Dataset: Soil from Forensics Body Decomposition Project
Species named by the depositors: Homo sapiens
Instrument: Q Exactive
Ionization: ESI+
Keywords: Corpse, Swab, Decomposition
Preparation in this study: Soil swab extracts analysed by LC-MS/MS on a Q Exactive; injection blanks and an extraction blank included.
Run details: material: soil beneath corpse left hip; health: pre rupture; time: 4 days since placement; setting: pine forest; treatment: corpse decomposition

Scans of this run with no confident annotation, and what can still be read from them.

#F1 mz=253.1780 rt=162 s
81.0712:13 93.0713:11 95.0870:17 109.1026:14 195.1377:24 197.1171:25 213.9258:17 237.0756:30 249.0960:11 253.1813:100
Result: Tentative composition C15H25O3+.

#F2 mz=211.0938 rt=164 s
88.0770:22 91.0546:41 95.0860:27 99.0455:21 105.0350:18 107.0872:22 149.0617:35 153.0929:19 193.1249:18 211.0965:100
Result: By mass alone: 95.0860 C7H11+.

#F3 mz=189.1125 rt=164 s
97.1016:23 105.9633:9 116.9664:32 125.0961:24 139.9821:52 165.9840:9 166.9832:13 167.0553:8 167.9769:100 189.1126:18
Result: Tentative composition C9H17O4+. Some main peaks are unassigned, so the spectrum may be mixed.

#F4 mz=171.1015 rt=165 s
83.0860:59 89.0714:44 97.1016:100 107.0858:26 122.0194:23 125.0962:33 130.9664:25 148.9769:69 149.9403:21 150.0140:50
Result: C9H15O3+; most likely C9H14O3 as [M+H]+. No structure assigned.

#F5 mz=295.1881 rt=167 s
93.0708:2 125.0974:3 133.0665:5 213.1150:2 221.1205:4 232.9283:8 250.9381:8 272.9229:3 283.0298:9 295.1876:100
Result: Unassigned.

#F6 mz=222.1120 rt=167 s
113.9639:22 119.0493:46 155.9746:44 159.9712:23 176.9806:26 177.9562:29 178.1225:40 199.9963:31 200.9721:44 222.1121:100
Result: The ion is C12H16NO3+. Some main peaks are unassigned, so the spectrum may be mixed.

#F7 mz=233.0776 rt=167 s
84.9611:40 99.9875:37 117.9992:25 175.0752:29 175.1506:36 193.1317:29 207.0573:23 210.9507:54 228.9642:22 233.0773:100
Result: Tentative composition C11H14NaO4+. The call may need more than this one scan. Some main peaks are unassigned, so the spectrum may be mixed.

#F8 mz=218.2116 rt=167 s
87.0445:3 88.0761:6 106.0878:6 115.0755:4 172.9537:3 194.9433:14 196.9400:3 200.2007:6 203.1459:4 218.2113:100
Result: The ion is C12H28NO2+.
